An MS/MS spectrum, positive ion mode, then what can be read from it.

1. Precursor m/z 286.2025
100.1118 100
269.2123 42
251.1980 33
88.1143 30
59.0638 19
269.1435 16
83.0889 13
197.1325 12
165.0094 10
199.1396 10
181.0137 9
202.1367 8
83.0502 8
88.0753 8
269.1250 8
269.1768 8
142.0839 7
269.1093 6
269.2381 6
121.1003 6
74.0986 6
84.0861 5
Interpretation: Low-mass fragments fit 100.1118 C6H14N+, 88.0753 C4H10NO+, 83.0502 C5H7O+. It comes off at 1078 s.

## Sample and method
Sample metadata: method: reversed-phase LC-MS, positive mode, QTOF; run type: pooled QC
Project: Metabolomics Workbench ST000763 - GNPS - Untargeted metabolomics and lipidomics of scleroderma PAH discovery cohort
